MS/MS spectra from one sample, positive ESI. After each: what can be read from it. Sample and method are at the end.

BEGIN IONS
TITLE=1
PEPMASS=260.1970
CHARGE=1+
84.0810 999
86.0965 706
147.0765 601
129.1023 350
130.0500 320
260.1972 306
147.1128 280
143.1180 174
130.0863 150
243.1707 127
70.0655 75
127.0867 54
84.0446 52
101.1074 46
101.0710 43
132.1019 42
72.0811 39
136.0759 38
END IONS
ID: [M+H]+ of C12H25N3O3; probably H-Lys-Leu-OH, CC(C)CC(NC(=O)C(N)CCCCN)C(=O)O or a near isomer. (p = 0.74). tR 0.7 min.
Chance of each structure for C12H25N3O3 [M+H]+: 9% Lysyl-Isoleucine, CCC(C)C(NC(=O)C(N)CCCCN)C(=O)O | 5% isoleucyl-lysine, CCC(C)C(N)C(=O)NC(CCCCN)C(=O)O | 5% H-Lys-Leu-OH, CC(C)CC(NC(=O)C(N)CCCCN)C(=O)O | 3% 6-amino-2-(2-aminohexanoylamino)hexanoic acid, CCCCC(N)C(=O)NC(CCCCN)C(=O)O | 78% not listed
Annotated peaks: 70.0655 C4H8N+ | 84.0446 C4H6NO+ | 84.0810 C5H10N+ | 86.0965 C5H12N+ | 101.0710 C4H9N2O+ | 101.1074 C5H13N2+ | 127.0867 C6H11N2O+ | 129.1023 C6H13N2O+ | 130.0500 C5H8NO3+ | 130.0863 C6H12NO2+ | 132.1019 C6H14NO2+ | 143.1180 C7H15N2O+ | 147.0765 C5H11N2O3+ | 147.1128 C6H15N2O2+ | 243.1707 C12H23N2O3+ | 260.1972 precursor

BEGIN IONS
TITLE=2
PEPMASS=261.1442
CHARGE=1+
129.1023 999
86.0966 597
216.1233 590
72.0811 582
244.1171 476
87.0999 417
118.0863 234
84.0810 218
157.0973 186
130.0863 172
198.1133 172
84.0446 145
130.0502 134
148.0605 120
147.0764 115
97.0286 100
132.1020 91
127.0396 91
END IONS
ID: Ion formula probably C11H21N2O5+. Class: Carboxylic acids and derivatives. (p = 0.55). tR 0.7 min.
Annotated peaks: 72.0811 C4H10N+ | 84.0446 C4H6NO+ | 84.0810 C5H10N+ | 86.0966 C5H12N+ | 97.0286 C5H5O2+ | 118.0863 C5H12NO2+ | 127.0396 C6H7O3+ | 129.1023 C6H13N2O+ | 130.0502 C5H8NO3+ | 130.0863 C6H12NO2+ | 132.1020 C6H14NO2+ | 147.0764 C5H11N2O3+ | 148.0605 C5H10NO4+ | 157.0973 C7H13N2O2+ | 198.1133 C10H16NO3+ | 216.1233 C10H18NO4+

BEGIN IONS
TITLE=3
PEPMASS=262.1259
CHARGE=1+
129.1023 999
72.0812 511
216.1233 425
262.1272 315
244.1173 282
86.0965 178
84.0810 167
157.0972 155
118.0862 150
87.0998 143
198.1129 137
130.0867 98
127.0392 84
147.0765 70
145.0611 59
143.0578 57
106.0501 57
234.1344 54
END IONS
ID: Low-mass fragments fit 157.0972 C7H13N2O2+, 129.1023 C6H13N2O+, 118.0862 C5H12NO2+, 106.0501 C3H8NO3+, 86.0965 C5H12N+, 84.0810 C5H10N+, 72.0812 C4H10N+. Possible markers: 86.0965 (leucine or isoleucine immonium), 84.0810 (lysine or pipecolate immonium). Formula: undetermined. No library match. tR 0.8 min.

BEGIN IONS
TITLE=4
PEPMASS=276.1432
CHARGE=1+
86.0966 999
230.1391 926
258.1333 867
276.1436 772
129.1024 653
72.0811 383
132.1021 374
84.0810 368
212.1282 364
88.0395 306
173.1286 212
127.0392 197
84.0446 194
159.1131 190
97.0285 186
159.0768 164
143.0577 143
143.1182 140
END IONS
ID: Tentatively Verpacamide A, NC(N)=NCCCC1NC(=O)C2CCCN2C1=O or a related isomer (C11H19N5O2, [M+Na]+). Class: Carboxylic acids and derivatives. Another ion of the same compound would help confirm this. (p = 0.51). tR 0.8 min.
Annotated peaks: 72.0811 C4H10N+ | 84.0446 C4H6NO+ | 84.0810 C5H10N+ | 86.0966 C5H12N+ | 88.0395 C3H6NO2+ | 97.0285 C5H5O2+ | 127.0392 C7H6NNa+• | 129.1024 C6H13N2O+ | 132.1021 C6H14NO2+ | 143.0577 C7H8N2Na+ | 143.1182 C7H15N2O+ | 159.0768 C7H10N3Na+• | 159.1131 C7H15N2O2+ | 173.1286 C8H17N2O2+ | 258.1333 C11H17N5NaO+ | 276.1436 precursor

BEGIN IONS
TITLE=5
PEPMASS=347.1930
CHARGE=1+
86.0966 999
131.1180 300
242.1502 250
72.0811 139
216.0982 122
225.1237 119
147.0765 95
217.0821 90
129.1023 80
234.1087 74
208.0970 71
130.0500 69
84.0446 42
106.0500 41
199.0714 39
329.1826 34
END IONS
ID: Tentatively Ile-Gln-Ser, CCC(C)C(N)C(=O)NC(CCC(N)=O)C(=O)NC(CO)C(=O)O or a related isomer (C14H26N4O6, [M+H]+). Class: Polypeptides. (p = 0.51). tR 0.8 min.
Chance of each structure for C14H26N4O6 [M+H]+: 20% Ile-Gln-Ser, CCC(C)C(N)C(=O)NC(CCC(N)=O)C(=O)NC(CO)C(=O)O | 12% Leu-Gln-Ser, CC(C)CC(N)C(=O)NC(CCC(N)=O)C(=O)NC(CO)C(=O)O | 68% not listed
Annotated peaks: 72.0811 C4H10N+ | 84.0446 C4H6NO+ | 86.0966 C5H12N+ | 106.0500 C3H8NO3+ | 129.1023 C6H13N2O+ | 130.0500 C5H8NO3+ | 131.1180 C6H15N2O+ | 147.0765 C5H11N2O3+ | 208.0970 C11H14NO3+ | 216.0982 C8H14N3O4+ | 217.0821 C8H13N2O5+ | 225.1237 C11H17N2O3+ | 234.1087 C8H16N3O5+ | 242.1502 C11H20N3O3+

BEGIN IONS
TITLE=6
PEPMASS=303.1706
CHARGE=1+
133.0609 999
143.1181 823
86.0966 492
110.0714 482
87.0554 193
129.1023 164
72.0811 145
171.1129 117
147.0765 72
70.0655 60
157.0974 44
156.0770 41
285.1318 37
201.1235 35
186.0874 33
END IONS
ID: Ion formula probably C17H23N2O3+. This spectrum alone may not be enough to confirm it. (p = 0.69). tR 0.8 min.
Annotated peaks: 70.0655 C4H8N+ | 72.0811 C4H10N+ | 86.0966 C5H12N+ | 87.0554 C3H7N2O+ | 129.1023 C6H13N2O+ | 133.0609 C4H9N2O3+ | 143.1181 C7H15N2O+ | 147.0765 C5H11N2O3+ | 157.0974 C7H13N2O2+ | 171.1129 C8H15N2O2+

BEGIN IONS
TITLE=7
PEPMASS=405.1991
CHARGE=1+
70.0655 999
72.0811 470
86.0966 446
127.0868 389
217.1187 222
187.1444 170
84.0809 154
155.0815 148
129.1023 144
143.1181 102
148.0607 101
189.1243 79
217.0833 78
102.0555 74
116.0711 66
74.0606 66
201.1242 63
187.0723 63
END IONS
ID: Ion formula probably C16H29N4O8+. This spectrum alone may not be enough to confirm it. (p = 0.57). tR 0.9 min.
Annotated peaks: 70.0655 C4H8N+ | 72.0811 C4H10N+ | 74.0606 C3H8NO+ | 84.0809 C5H10N+ | 86.0966 C5H12N+ | 102.0555 C4H8NO2+ | 116.0711 C5H10NO2+ | 127.0868 C6H11N2O+ | 129.1023 C6H13N2O+ | 143.1181 C7H15N2O+ | 148.0607 C5H10NO4+ | 155.0815 C7H11N2O2+ | 187.0723 C7H11N2O4+ | 187.1444 C9H19N2O2+ | 189.1243 C8H17N2O3+ | 201.1242 C9H17N2O3+ | 217.1187 C9H17N2O4+

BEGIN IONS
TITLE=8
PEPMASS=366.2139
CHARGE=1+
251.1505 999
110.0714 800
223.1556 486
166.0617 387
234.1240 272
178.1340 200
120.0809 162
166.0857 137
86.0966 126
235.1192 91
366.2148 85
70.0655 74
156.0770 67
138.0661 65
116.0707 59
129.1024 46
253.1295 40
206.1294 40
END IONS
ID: Tentatively CC(C)CC(N)C(=O)NC(Cc1cnc[nH]1)C(=O)N1CCCC1C(=O)O or a related isomer (C17H27N5O4, [M+H]+). (p = 0.53). tR 0.9 min.
Chance of each structure for C17H27N5O4 [M+H]+: 39% CC(C)CC(N)C(=O)NC(Cc1cnc[nH]1)C(=O)N1CCCC1C(=O)O | 17% CCC(C)C(N)C(=O)NC(Cc1cnc[nH]1)C(=O)N1CCCC1C(=O)O | 44% not listed
Annotated peaks: 70.0655 C4H8N+ | 86.0966 C5H12N+ | 110.0714 C5H8N3+ | 116.0707 C5H10NO2+ | 120.0809 C8H10N+ | 129.1024 C6H13N2O+ | 138.0661 C6H8N3O+ | 156.0770 C6H10N3O2+ | 166.0617 C7H8N3O2+ | 166.0857 C9H12NO2+ | 178.1340 C10H16N3+ | 223.1556 C11H19N4O+ | 234.1240 C12H16N3O2+ | 235.1192 C11H15N4O2+ | 251.1505 C12H19N4O2+ | 366.2148 precursor

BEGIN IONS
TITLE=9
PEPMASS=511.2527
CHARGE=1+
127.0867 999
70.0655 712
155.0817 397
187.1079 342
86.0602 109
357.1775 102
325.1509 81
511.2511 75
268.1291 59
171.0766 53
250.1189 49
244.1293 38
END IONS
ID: Tentatively CC(NC(=O)C1CCCN1C(=O)CNC(=O)C1CC(O)CN1C(=O)C1CCCN1C(=O)CN)C(=O)O or a related isomer (C22H34N6O8, [M+H]+). Class: Polypeptides. (p = 0.65). tR 0.9 min.
Chance of each structure for C22H34N6O8 [M+H]+: 65% CC(NC(=O)C1CCCN1C(=O)CNC(=O)C1CC(O)CN1C(=O)C1CCCN1C(=O)CN)C(=O)O | 35% not listed
Annotated peaks: 70.0655 C4H8N+ | 86.0602 C4H8NO+ | 127.0867 C6H11N2O+ | 155.0817 C7H11N2O2+ | 171.0766 C7H11N2O3+ | 187.1079 C8H15N2O3+ | 250.1189 C12H16N3O3+ | 268.1291 C12H18N3O4+ | 325.1509 C14H21N4O5+ | 357.1775 C15H25N4O6+ | 511.2511 precursor

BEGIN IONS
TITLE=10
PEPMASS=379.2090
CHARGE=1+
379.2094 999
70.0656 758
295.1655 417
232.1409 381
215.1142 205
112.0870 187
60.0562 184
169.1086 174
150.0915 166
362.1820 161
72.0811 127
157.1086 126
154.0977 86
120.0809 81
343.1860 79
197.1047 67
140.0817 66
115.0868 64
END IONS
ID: [M+H]+ of C17H26N6O4; probably Arg-Gly-Phe, NC(N)=NCCCC(N)C(=O)NCC(=O)NC(Cc1ccccc1)C(=O)O or a near isomer. Class: Polypeptides. (p = 0.72). tR 0.9 min.
Chance of each structure for C17H26N6O4 [M+H]+: 72% Arg-Gly-Phe, NC(N)=NCCCC(N)C(=O)NCC(=O)NC(Cc1ccccc1)C(=O)O | 28% not listed
Annotated peaks: 70.0656 C4H8N+ | 72.0811 C4H10N+ | 112.0870 C5H10N3+ | 115.0868 C5H11N2O+ | 120.0809 C8H10N+ | 140.0817 C6H10N3O+ | 150.0915 C9H12NO+ | 154.0977 C7H12N3O+ | 157.1086 C6H13N4O+ | 169.1086 C7H13N4O+ | 215.1142 C8H15N4O3+ | 232.1409 C8H18N5O3+ | 295.1655 C15H23N2O4+ | 362.1820 C17H24N5O4+ | 379.2094 precursor

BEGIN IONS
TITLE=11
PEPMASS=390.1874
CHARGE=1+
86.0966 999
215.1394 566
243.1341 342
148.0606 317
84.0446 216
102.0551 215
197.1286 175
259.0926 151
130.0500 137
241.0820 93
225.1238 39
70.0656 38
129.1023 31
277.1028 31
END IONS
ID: Tentatively Leu-Glu-Glu, CC(C)CC(N)C(=O)NC(CCC(=O)O)C(=O)NC(CCC(=O)O)C(=O)O or a related isomer (C16H27N3O8, [M+H]+). Class: Polypeptides. (p = 0.52). tR 0.9 min.
Chance of each structure for C16H27N3O8 [M+H]+: 40% Leu-Glu-Glu, CC(C)CC(N)C(=O)NC(CCC(=O)O)C(=O)NC(CCC(=O)O)C(=O)O | 6% Ile-Glu-Glu, CCC(C)C(N)C(=O)NC(CCC(=O)O)C(=O)NC(CCC(=O)O)C(=O)O | 54% not listed
Annotated peaks: 84.0446 C4H6NO+ | 86.0966 C5H12N+ | 102.0551 C4H8NO2+ | 130.0500 C5H8NO3+ | 148.0606 C5H10NO4+ | 197.1286 C10H17N2O2+ | 215.1394 C10H19N2O3+ | 241.0820 C10H13N2O5+ | 243.1341 C11H19N2O4+ | 259.0926 C10H15N2O6+

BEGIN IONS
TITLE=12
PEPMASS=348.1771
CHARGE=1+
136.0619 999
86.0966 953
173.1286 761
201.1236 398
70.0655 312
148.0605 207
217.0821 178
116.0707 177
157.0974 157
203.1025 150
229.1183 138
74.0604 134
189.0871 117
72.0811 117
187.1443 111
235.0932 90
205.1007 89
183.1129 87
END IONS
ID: Ion C14H26N3O7+, likely [M+H]+ of C14H25N3O7; structure open. Class: Polypeptides. (p = 0.97). tR 1.0 min.
Chance of each structure for C14H25N3O7 [M+H]+: 14% Leu-Ser-Glu, CC(C)CC(N)C(=O)NC(CO)C(=O)NC(CCC(=O)O)C(=O)O | 86% not listed
Annotated peaks: 70.0655 C4H8N+ | 72.0811 C4H10N+ | 74.0604 C3H8NO+ | 86.0966 C5H12N+ | 116.0707 C5H10NO2+ | 148.0605 C5H10NO4+ | 157.0974 C7H13N2O2+ | 173.1286 C8H17N2O2+ | 183.1129 C9H15N2O2+ | 187.1443 C9H19N2O2+ | 189.0871 C7H13N2O4+ | 201.1236 C9H17N2O3+ | 203.1025 C8H15N2O4+ | 217.0821 C8H13N2O5+ | 229.1183 C10H17N2O4+ | 235.0932 C8H15N2O6+

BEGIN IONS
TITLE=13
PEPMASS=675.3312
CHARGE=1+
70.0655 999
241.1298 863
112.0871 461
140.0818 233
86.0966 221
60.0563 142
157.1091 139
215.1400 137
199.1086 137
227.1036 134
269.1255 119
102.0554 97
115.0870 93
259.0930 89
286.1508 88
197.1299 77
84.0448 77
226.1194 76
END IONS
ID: Tentatively CC(C)CC(NC(=O)C(CCC(=O)O)NC(=O)C(N)CCCN=C(N)N)C(=O)NC(CCC(=O)O)C(=O)NC(CCC(=O)O)C(=O)O or a related isomer (C27H46N8O12, [M+H]+). Class: Polypeptides. (p = 0.50). tR 1.0 min.
Annotated peaks: 70.0655 C4H8N+ | 84.0448 C4H6NO+ | 86.0966 C5H12N+ | 102.0554 C4H8NO2+ | 112.0871 C5H10N3+ | 115.0870 C5H11N2O+ | 140.0818 C6H10N3O+ | 157.1091 C6H13N4O+ | 199.1086 C9H15N2O3+ | 215.1400 C10H19N2O3+ | 226.1194 C10H16N3O3+ | 241.1298 C10H17N4O3+ | 259.0930 C10H15N2O6+

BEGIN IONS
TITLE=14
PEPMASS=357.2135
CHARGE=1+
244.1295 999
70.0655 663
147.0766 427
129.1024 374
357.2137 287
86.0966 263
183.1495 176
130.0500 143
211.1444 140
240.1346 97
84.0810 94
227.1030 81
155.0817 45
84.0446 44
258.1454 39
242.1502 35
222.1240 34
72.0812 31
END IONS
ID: Tentatively Ile-Pro-Gln, CCC(C)C(N)C(=O)N1CCCC1C(=O)NC(CCC(N)=O)C(=O)O or a related isomer (C16H28N4O5, [M+H]+). (p = 0.52). tR 1.0 min.
Chance of each structure for C16H28N4O5 [M+H]+: 15% Leu-Pro-Gln, CC(C)CC(N)C(=O)N1CCCC1C(=O)NC(CCC(N)=O)C(=O)O | 12% Ile-Pro-Gln, CCC(C)C(N)C(=O)N1CCCC1C(=O)NC(CCC(N)=O)C(=O)O | 73% not listed
Annotated peaks: 70.0655 C4H8N+ | 84.0446 C4H6NO+ | 84.0810 C5H10N+ | 86.0966 C5H12N+ | 129.1024 C6H13N2O+ | 130.0500 C5H8NO3+ | 147.0766 C5H11N2O3+ | 155.0817 C7H11N2O2+ | 183.1495 C10H19N2O+ | 211.1444 C11H19N2O2+ | 227.1030 C10H15N2O4+ | 240.1346 C11H18N3O3+ | 244.1295 C10H18N3O4+ | 357.2137 precursor

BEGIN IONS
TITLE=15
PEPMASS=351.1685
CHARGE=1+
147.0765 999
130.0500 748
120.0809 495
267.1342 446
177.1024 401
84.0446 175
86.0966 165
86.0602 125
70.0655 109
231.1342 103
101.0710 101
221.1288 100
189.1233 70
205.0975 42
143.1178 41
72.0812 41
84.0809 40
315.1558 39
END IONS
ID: Low-mass fragments fit 147.0765 C5H11N2O3+, 130.0500 C5H8NO3+, 120.0809 C8H10N+, 101.0710 C4H9N2O+, 86.0966 C5H12N+, 86.0602 C4H8NO+, 84.0446 C4H6NO+, 70.0655 C4H8N+. Possible markers: 120.0809 (phenylalanine immonium), 86.0966 (leucine or isoleucine immonium), 84.0446 (glutamate or glutamine fragment). Candidate ion formulas, none certain: C14H28N2O6P+, score 0.11. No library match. tR 1.1 min.

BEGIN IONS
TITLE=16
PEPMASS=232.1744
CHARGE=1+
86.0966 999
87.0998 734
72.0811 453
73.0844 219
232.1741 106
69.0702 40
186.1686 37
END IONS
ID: Ion C11H23N2O3+, likely [M+H]+ of C11H22N2O3; structure open. Class: Carboxylic acids and derivatives. What was isolated is the M+1 isotope of that ion. (p = 0.89). tR 1.1 min.

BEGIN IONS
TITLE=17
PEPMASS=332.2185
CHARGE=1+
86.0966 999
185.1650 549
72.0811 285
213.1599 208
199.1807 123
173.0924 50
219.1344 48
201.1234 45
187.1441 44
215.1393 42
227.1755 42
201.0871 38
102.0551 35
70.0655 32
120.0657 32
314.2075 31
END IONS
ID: Ion C15H30N3O5+, likely [M+H]+ of C15H29N3O5; structure open. Class: Polypeptides. (p = 0.98). tR 1.1 min.
Chance of each structure for C15H29N3O5 [M+H]+: 9% Ile-Ile-Ser, CCC(C)C(N)C(=O)NC(C(=O)NC(CO)C(=O)O)C(C)CC | 8% Ile-Leu-Ser, CCC(C)C(N)C(=O)NC(CC(C)C)C(=O)NC(CO)C(=O)O | 7% Leu-Ile-Ser, CCC(C)C(NC(=O)C(N)CC(C)C)C(=O)NC(CO)C(=O)O | 5% Leu-Leu-Ser, CC(C)CC(N)C(=O)NC(CC(C)C)C(=O)NC(CO)C(=O)O | 71% not listed
Annotated peaks: 72.0811 C4H10N+ | 86.0966 C5H12N+ | 173.0924 C7H13N2O3+ | 185.1650 C10H21N2O+ | 187.1441 C9H19N2O2+ | 199.1807 C11H23N2O+ | 201.1234 C9H17N2O3+ | 213.1599 C11H21N2O2+ | 215.1393 C10H19N2O3+ | 219.1344 C9H19N2O4+ | 227.1755 C12H23N2O2+

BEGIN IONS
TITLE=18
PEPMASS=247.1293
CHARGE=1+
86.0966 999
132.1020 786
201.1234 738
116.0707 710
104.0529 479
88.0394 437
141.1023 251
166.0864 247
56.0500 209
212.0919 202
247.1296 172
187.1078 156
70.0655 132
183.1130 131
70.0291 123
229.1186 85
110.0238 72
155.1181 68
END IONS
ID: Ion C10H19N2O5+, likely [M+H]+ of C10H18N2O5; structure open. Class: Carboxylic acids and derivatives. This scan alone may not settle the call. (p = 0.89). tR 1.1 min.
Chance of each structure for C10H18N2O5 [M+H]+: 30% Asp-Ile, CCC(C)C(NC(=O)C(N)CC(=O)O)C(=O)O | 15% aspartylleucine, CC(C)CC(NC(=O)C(N)CC(=O)O)C(=O)O | 55% not listed
Annotated peaks: 56.0500 C3H6N+ | 70.0291 C3H4NO+ | 70.0655 C4H8N+ | 86.0966 C5H12N+ | 88.0394 C3H6NO2+ | 110.0238 C5H4NO2+ | 116.0707 C5H10NO2+ | 132.1020 C6H14NO2+ | 141.1023 C7H13N2O+ | 155.1181 C8H15N2O+ | 166.0864 C9H12NO2+ | 183.1130 C9H15N2O2+ | 187.1078 C8H15N2O3+ | 201.1234 C9H17N2O3+ | 212.0919 C10H14NO4+ | 229.1186 C10H17N2O4+ | 247.1296 precursor

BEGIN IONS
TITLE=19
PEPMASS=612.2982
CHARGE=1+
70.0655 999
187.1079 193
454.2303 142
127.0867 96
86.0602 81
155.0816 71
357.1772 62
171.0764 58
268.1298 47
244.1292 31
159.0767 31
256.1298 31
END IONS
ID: Ion C26H42N7O10+, likely [M+H]+ of C26H41N7O10; structure open. (p = 0.82). tR 1.1 min.
Annotated peaks: 70.0655 C4H8N+ | 86.0602 C4H8NO+ | 127.0867 C6H11N2O+ | 155.0816 C7H11N2O2+ | 171.0764 C7H11N2O3+ | 187.1079 C8H15N2O3+ | 357.1772 C15H25N4O6+ | 454.2303 C20H32N5O7+

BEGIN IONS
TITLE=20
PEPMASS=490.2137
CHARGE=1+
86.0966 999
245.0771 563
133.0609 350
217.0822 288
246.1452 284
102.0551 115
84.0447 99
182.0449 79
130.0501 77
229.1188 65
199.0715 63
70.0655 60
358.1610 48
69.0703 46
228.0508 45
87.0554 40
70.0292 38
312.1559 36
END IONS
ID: Likely magnesium adduct ion: MgC18H34N4O10+. (p = 0.54). tR 1.1 min.

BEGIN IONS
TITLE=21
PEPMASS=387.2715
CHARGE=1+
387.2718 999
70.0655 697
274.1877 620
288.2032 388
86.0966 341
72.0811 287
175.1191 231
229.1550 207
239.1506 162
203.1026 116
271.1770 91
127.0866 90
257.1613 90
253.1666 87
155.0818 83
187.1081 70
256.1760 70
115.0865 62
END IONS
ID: Ion C17H35N6O4+, likely [M+H]+ of C17H34N6O4; structure open. (p = 1.00). tR 1.1 min.
Chance of each structure for C17H34N6O4 [M+H]+: 11% Val-Arg-Ile, CCC(C)C(NC(=O)C(CCCN=C(N)N)NC(=O)C(N)C(C)C)C(=O)O | 6% Val-Arg-Leu, CC(C)CC(NC(=O)C(CCCN=C(N)N)NC(=O)C(N)C(C)C)C(=O)O | 83% not listed
Annotated peaks: 70.0655 C4H8N+ | 72.0811 C4H10N+ | 86.0966 C5H12N+ | 115.0865 C5H11N2O+ | 127.0866 C6H11N2O+ | 155.0818 C7H11N2O2+ | 175.1191 C6H15N4O2+ | 187.1081 C8H15N2O3+ | 203.1026 C8H15N2O4+ | 229.1550 C11H21N2O3+ | 239.1506 C11H19N4O2+ | 253.1666 C12H21N4O2+ | 256.1760 C11H22N5O2+ | 257.1613 C11H21N4O3+ | 271.1770 C12H23N4O3+ | 274.1877 C11H24N5O3+ | 288.2032 C12H26N5O3+ | 387.2718 precursor

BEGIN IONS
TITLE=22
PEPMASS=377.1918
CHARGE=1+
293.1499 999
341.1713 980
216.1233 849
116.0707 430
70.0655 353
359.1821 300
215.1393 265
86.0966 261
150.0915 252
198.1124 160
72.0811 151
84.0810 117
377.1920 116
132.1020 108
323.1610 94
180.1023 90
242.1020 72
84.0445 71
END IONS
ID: Ion C16H29N2O8+, likely [M+H]+ of C16H28N2O8; structure open. Class: Carboxylic acids and derivatives. (p = 0.90). tR 1.1 min.
Chance of each structure for C16H28N2O8 [M+H]+: 9% CC(C)C(NCC(=O)C(O)C(O)C(O)CO)C(=O)N1CCCC1C(=O)O (in silico) | 5% CC(C)C(NCC1(O)OC(CO)C(O)C1O)C(=O)N1CCCC1C(=O)O (in silico) | 86% not listed
Annotated peaks: 70.0655 C4H8N+ | 72.0811 C4H10N+ | 84.0445 C4H6NO+ | 84.0810 C5H10N+ | 86.0966 C5H12N+ | 116.0707 C5H10NO2+ | 132.1020 C6H14NO2+ | 150.0915 C9H12NO+ | 180.1023 C10H14NO2+ | 198.1124 C10H16NO3+ | 215.1393 C10H19N2O3+ | 216.1233 C10H18NO4+ | 242.1020 C11H16NO5+ | 293.1499 C15H21N2O4+ | 323.1610 C16H23N2O5+ | 341.1713 C16H25N2O6+ | 359.1821 C16H27N2O7+ | 377.1920 precursor

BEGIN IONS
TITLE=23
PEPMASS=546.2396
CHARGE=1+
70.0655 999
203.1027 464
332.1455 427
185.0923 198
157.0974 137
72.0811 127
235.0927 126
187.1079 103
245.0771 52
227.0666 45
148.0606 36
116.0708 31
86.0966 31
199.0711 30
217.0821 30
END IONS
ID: Ion formula probably C22H36N5O11+. This spectrum alone may not be enough to confirm it. (p = 0.64). tR 1.2 min.
Chance of each structure for C22H35N5O11 [M+H]+: 12% CC(C)C(NC(=O)C(N)CC(=O)O)C(=O)N1CCCC1C(=O)NC(CO)C(=O)NC(CCC(=O)O)C(=O)O (in silico) | 88% not listed
Annotated peaks: 70.0655 C4H8N+ | 72.0811 C4H10N+ | 157.0974 C7H13N2O2+ | 185.0923 C8H13N2O3+ | 187.1079 C8H15N2O3+ | 203.1027 C8H15N2O4+ | 227.0666 C9H11N2O5+ | 235.0927 C8H15N2O6+ | 245.0771 C9H13N2O6+ | 332.1455 C13H22N3O7+

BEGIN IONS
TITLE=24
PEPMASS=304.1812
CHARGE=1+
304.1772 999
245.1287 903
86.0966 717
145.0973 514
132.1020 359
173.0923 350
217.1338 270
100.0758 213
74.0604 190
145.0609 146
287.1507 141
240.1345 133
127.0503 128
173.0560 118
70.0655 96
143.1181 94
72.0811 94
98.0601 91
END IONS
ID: Low-mass fragments fit 145.0973 C6H13N2O2+, 143.1181 C7H15N2O+, 127.0503 C5H7N2O2+, 100.0758 C5H10NO+, 98.0601 C5H8NO+, 86.0966 C5H12N+, 74.0604 C3H8NO+, 72.0811 C4H10N+, 70.0655 C4H8N+. Possible markers: 86.0966 (leucine or isoleucine immonium). Formula: undetermined. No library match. tR 1.2 min.

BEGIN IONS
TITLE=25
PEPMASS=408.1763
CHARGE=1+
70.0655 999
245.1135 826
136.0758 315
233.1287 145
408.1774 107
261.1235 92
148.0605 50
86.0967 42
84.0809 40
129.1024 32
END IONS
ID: [M+H]+ of C19H25N3O7; probably Tyr-Pro-Glu, NC(Cc1ccc(O)cc1)C(=O)N1CCCC1C(=O)NC(CCC(=O)O)C(=O)O or a near isomer. (p = 0.77). tR 1.2 min.
Chance of each structure for C19H25N3O7 [M+H]+: 77% Tyr-Pro-Glu, NC(Cc1ccc(O)cc1)C(=O)N1CCCC1C(=O)NC(CCC(=O)O)C(=O)O | 23% not listed
Annotated peaks: 70.0655 C4H8N+ | 84.0809 C5H10N+ | 86.0967 C5H12N+ | 136.0758 C8H10NO+ | 148.0605 C5H10NO4+ | 233.1287 C13H17N2O2+ | 245.1135 C10H17N2O5+ | 261.1235 C14H17N2O3+ | 408.1774 precursor

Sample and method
Sample origin: Bacteroides thetaiotaomicron
Mass spectrometer: Q Exactive
Study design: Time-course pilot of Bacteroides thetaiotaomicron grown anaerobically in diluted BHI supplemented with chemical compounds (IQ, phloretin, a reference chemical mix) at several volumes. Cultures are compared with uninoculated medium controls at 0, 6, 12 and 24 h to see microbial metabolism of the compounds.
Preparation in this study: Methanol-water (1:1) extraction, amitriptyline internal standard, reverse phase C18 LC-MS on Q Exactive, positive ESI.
Sample metadata: dose: 20 uL; setting: anaerobic; extract: methanol-water (1:1); treatment: IQ; medium: diluted BHI; strain: VPI-5482; time: 6 h; material: culture supernatant; method: C18 reverse phase, positive ESI, Q Exactive
Title: Bacteroides thetaiotaomicron
